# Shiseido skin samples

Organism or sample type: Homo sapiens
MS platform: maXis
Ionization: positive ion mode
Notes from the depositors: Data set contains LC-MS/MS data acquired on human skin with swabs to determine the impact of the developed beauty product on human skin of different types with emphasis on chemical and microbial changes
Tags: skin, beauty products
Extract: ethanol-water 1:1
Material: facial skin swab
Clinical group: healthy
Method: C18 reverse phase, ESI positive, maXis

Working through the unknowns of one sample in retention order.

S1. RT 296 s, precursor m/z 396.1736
TRACE: 133.0620 147.0980 248.1361 271.8293 288.1845 305.8431 313.0040 357.1917 362.1501 [C20H25ClNO3+ (loss of CH3F)] 374.0211 375.9543 394.2192
MINOR: 379.1660 380.1689
MAJOR: 360.1536 [C21H24ClFNO+ (loss of 2 H2O)] 396.1714 [C21H28ClFNO3+ (precursor)]
DOMINANT: 378.1613 [C21H26ClFNO2+ (loss of H2O)]
ID: Best ion formula, uncertain: C21H28ClFNO3+. This ion alone may not settle the call.

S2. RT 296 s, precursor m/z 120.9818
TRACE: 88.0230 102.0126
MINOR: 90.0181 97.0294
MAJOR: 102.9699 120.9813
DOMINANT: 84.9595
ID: Likely inorganic or metal-containing ion. A better scan would help confirm this.

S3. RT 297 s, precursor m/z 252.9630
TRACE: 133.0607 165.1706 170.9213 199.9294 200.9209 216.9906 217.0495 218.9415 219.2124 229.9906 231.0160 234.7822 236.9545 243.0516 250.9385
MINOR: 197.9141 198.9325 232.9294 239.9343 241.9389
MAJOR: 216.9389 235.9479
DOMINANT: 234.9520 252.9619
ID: Likely inorganic or metal-containing ion.

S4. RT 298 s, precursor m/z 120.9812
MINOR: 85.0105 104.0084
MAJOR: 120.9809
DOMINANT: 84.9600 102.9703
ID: Likely inorganic or metal-containing ion. A better scan would help confirm this.

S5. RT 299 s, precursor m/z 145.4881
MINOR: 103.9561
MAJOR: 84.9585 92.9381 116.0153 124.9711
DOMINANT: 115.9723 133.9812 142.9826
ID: Likely inorganic or metal-containing ion.

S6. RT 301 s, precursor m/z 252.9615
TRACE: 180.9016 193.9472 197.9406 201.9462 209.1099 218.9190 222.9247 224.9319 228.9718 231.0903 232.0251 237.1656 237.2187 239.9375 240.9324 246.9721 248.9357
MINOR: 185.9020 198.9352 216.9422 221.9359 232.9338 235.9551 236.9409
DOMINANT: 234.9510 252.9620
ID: Likely inorganic or metal-containing ion.

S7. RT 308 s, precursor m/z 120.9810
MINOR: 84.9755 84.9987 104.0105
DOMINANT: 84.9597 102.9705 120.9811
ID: Likely inorganic or metal-containing ion. A better scan would help confirm this.

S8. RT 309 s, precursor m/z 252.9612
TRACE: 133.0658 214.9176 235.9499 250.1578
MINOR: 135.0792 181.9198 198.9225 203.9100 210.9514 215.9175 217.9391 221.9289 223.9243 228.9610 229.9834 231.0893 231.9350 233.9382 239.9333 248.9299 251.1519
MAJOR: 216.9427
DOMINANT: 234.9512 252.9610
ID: Likely inorganic or metal-containing ion. A better scan would help confirm this.

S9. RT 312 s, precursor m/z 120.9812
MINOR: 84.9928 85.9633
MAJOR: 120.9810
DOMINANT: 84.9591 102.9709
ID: Likely inorganic or metal-containing ion. A better scan would help confirm this.

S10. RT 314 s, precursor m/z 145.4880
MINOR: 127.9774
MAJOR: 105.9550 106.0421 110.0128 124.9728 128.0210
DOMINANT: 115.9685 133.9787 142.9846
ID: Likely inorganic or metal-containing ion.

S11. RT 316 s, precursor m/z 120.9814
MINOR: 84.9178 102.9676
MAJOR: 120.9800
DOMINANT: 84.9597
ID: Likely inorganic or metal-containing ion. A better scan would help confirm this.

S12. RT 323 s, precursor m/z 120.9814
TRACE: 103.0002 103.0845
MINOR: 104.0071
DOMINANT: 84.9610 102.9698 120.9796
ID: Likely inorganic or metal-containing ion. A better scan would help confirm this.

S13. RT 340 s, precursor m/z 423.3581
TRACE: 147.1039 189.1651 221.1449 264.1307 291.1665 337.1422 399.0293 400.8949 403.2098 407.3232 [C24H43N2O3+ (loss of CH4)] 409.9352
MINOR: 97.0640 [C6H9O+] 143.1082 [C8H15O2+] 166.0427 194.9058 226.2521 [C15H32N+] 258.0732 268.2625 [C17H34NO+] 273.1464 273.8604 284.8594 320.8792 321.3018 330.8767 348.7860 368.8754 383.2794 385.9104 388.1845 389.1839 405.1530 407.2016
MAJOR: 406.1994 423.3575 [C25H47N2O3+ (precursor)]
DOMINANT: 320.2921 [C21H38NO+]
ID: Best ion formula, uncertain: C25H47N2O3+.
Possible structures (probability): CCCCCCC(O)CC=CCCCCCCCC(=O)NCCC[N+](C)(C)CC(=O)[O-] as [M+H-H2O]+: 0.39 | CCCCCC=CCC=CCCCCCCCC(=O)NCCC[N+](C)(C)CC(=O)[O-] as [M+H]+: 0.03 | not listed: 0.58

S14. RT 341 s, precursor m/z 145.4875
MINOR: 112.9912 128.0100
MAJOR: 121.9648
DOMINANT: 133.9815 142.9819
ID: Likely inorganic or metal-containing ion. A better scan would help confirm this.

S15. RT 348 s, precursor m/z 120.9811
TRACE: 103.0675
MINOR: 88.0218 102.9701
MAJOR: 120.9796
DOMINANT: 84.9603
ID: Likely inorganic or metal-containing ion. A better scan would help confirm this.
